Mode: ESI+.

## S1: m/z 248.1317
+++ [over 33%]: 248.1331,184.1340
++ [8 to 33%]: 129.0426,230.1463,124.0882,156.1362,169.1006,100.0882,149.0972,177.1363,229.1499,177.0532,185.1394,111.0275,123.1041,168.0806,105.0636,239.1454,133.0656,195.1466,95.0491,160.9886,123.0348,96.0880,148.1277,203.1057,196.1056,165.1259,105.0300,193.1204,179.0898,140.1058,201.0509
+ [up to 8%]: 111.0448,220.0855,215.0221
Ranked ion formulas (unconfirmed): C11H22NO3S+ (59% of fragment height). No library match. Retention time: 3.4 min.

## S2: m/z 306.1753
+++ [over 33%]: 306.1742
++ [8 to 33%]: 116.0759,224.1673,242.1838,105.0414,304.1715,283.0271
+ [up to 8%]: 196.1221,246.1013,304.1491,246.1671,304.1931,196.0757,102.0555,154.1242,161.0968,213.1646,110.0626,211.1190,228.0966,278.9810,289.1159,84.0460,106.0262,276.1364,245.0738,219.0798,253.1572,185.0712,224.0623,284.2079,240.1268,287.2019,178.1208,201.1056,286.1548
Fragments with one fitting formula: 154.1242 C9H16NO+, 102.0555 C4H8NO2+, 84.0460 C4H6NO+. No confident formula. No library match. Retention time: 2.3 min.

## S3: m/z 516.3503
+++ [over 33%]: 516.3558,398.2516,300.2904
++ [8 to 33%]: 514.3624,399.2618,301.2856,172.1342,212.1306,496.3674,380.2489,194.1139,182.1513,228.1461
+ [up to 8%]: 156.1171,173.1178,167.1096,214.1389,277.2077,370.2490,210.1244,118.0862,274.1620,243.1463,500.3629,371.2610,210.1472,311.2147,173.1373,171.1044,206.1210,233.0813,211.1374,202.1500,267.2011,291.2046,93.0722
Fragments with one fitting formula: 118.0862 C5H12NO2+. No confident formula. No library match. Retention time: 4.7 min.

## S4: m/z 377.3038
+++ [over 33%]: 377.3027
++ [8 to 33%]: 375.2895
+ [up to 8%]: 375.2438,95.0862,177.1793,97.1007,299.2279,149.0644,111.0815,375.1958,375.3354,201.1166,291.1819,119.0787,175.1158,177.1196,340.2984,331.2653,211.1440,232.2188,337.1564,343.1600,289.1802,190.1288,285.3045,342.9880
Fragments with one fitting formula: 97.1007 C7H13+, 95.0862 C7H11+. No confident formula. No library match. Retention time: 7.9 min.

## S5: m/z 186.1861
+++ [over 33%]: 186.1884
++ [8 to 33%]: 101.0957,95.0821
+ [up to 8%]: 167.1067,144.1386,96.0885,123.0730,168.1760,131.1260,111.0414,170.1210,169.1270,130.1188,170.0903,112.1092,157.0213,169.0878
Precursor loses H2O to 168.1760, C3H6 to 144.1386. Fragments with one fitting formula: 168.1760 C11H22N+. No confident formula. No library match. Retention time: 3.0 min.

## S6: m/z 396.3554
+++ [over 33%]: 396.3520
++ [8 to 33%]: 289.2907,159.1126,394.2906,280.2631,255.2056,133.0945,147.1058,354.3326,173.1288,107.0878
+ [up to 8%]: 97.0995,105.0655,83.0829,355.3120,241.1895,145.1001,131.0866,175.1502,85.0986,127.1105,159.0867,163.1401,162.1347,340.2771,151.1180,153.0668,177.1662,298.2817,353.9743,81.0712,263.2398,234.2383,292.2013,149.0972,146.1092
Fragments with one fitting formula: 97.0995 C7H13+, 81.0712 C6H9+. No confident formula. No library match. Retention time: 8.4 min.

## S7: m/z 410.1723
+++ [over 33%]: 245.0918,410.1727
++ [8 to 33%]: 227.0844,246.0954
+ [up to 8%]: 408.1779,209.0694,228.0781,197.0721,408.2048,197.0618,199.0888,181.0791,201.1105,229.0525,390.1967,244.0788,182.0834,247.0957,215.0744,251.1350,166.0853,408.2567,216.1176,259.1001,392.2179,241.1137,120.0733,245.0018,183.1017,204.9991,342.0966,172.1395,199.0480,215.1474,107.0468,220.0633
Ranked ion formulas (unconfirmed): C19H28N3O5S+ (88% of fragment height). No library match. Retention time: 2.8 min.

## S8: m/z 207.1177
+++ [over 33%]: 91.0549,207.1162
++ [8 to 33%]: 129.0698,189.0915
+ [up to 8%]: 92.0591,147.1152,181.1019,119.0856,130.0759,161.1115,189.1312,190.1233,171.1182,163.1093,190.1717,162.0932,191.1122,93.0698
Composition C16H15+; not identified further. This scan alone may not settle the call. Retention time: 5.0 min.
Fragment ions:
  207.1162: C16H15+ precursor
  181.1019: C14H13+ loss of C2H2
  129.0698: C10H9+ loss of C6H6
  119.0856: C9H11+ loss of C7H4
  91.0549: C7H7+

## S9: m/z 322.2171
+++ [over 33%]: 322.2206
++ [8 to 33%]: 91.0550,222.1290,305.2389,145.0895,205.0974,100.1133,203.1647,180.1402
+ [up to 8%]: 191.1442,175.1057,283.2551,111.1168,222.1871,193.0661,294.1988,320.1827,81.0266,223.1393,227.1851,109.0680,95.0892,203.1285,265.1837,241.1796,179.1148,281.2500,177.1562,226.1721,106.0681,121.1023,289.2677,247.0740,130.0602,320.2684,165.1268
Fragments with one fitting formula: 121.1023 C9H13+, 111.1168 C8H15+, 100.1133 C6H14N+. No confident formula. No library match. Retention time: 6.9 min.

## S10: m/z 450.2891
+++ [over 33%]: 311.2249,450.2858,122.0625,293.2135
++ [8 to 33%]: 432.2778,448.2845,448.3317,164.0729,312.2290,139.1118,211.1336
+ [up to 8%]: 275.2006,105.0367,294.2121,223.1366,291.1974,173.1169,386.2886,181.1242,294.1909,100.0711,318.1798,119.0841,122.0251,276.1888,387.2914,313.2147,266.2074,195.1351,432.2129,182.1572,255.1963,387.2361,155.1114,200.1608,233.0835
Precursor loses H2O to 432.2778. Ranked ion formulas (unconfirmed): C22H44NO6S+ (83% of fragment height). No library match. Retention time: 3.6 min.

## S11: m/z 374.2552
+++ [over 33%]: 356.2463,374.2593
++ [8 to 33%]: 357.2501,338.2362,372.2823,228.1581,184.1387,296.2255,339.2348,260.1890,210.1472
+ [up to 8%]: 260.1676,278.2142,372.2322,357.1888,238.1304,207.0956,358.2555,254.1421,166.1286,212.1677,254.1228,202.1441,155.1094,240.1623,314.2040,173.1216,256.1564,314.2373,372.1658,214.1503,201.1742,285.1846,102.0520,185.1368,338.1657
Precursor loses H2O to 356.2463, 2 H2O to 338.2362. Ranked ion formulas (unconfirmed): C19H36NO6+ (54% of fragment height). The first would be C19H35NO6 as [M+H]+. Assuming C19H36NO6+: assigned ions: 356.2463 C19H34NO5+, 338.2362 C19H32NO4+, 296.2255 C17H30NO3+, 278.2142 C17H28NO2+, 256.1564 C13H22NO4+, 240.1623 C13H22NO3+, 238.1304 C9H20NO6+, 228.1581 C12H22NO3+, 210.1472 C12H20NO2+, 202.1441 C10H20NO3+. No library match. Retention time: 3.7 min.

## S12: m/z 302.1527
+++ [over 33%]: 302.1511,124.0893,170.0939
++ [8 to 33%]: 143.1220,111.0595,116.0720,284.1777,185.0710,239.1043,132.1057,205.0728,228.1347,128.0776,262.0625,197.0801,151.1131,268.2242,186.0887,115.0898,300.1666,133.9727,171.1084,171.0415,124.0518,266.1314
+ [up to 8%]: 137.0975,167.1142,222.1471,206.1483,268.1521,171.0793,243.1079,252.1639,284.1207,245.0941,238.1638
Ion formula probably C16H20N3O3+. This scan alone may not settle the call. Retention time: 2.2 min.

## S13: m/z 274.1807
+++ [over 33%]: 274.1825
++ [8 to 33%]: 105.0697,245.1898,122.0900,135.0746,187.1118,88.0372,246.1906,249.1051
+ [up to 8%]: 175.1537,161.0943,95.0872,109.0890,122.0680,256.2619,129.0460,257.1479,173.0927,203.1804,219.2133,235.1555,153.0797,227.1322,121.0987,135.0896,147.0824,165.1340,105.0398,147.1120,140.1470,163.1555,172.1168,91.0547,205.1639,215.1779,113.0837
Ion formula probably C17H24NO2+. Retention time: 5.2 min.

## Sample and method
Sample origin: Homo sapiens
MS platform: maXis
Clinical group: deceased
Material: skin swab
Extract: 80% methanol
Method: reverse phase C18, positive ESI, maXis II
Treatment: decomposition of donor body outdoors
Project: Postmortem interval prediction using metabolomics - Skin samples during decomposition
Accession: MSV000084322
